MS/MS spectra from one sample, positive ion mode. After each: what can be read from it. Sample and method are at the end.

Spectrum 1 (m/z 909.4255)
173.090[1]
177.048[2]
213.054[1] C13H9O3+
228.115[1]
244.089[1]
258.112[2] C15H16NO3+
289.152[3]
302.185[1] C17H24N3O2+
315.133[1] C17H19N2O4+
329.200[1]
356.137[1]
485.704[1]
493.199[1]
506.177[2]
526.056[1]
550.248[1]
564.267[4]
565.265[1]
585.261[1]
601.255[4]
615.270[2]
622.028[1]
643.263[9]
644.262[2]
757.347[2]
758.350[1]
907.405[2]
909.425[100] C50H61N4O12+ (precursor)
Best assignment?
Best ion formula, uncertain: C50H61N4O12+. This ion alone may not settle the call. (p = 0.51). RT = 3.8 min

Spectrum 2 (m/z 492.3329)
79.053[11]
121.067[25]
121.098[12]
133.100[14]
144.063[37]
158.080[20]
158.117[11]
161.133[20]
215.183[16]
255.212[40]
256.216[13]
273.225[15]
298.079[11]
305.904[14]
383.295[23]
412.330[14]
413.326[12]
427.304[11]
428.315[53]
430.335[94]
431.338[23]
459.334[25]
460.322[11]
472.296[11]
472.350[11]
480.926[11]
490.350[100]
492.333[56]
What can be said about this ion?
Losses from the precursor: CH2O2 + H2O to 428.315. Small ions: 161.133 C12H17+. RT = 4.5 min

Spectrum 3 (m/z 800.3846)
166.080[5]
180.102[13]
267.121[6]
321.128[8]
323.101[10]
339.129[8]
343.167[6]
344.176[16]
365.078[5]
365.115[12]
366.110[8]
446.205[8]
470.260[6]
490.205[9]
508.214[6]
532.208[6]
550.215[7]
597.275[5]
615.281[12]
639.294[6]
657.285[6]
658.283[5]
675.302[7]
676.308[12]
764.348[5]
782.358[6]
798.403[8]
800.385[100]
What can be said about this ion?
Not annotated. RT = 4.6 min

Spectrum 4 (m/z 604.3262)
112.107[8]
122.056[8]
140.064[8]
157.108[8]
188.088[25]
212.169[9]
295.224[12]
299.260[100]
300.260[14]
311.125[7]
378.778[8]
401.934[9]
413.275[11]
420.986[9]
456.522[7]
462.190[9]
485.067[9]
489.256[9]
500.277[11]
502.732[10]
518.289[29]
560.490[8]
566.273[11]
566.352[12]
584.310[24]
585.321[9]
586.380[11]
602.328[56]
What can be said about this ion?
No confident match or formula. RT = 5.4 min

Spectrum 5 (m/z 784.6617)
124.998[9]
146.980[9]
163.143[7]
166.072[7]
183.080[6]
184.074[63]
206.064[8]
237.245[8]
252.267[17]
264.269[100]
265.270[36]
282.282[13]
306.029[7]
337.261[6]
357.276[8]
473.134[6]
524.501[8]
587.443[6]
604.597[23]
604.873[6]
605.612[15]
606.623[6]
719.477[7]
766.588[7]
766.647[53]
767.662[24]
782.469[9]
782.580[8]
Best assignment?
Losses from the precursor: H2O to 766.647, C6H12O6 to 604.597. Small ions: 163.143 C7H19N2O2+. RT = 6.9 min

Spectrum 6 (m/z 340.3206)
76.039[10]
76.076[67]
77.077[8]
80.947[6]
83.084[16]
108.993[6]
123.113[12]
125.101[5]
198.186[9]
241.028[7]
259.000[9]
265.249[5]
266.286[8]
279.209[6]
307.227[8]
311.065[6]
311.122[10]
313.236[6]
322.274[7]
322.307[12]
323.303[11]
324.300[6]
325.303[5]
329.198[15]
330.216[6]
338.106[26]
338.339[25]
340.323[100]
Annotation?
Tentatively the lipid FA 18:1 amide of isopropanolamine (C21H41NO2, [M+H]+). RT = 7.0 min

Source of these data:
Organism or sample type: Homo sapiens
MS platform: impact
Study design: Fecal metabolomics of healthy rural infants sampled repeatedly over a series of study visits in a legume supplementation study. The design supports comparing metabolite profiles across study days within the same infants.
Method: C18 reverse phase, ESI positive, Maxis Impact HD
Time: day 24
Extract: ethanol-water (9:1)
Clinical group: healthy
Material: feces
Study: Malawi Legume Study
Tags: Stool, metabolomics
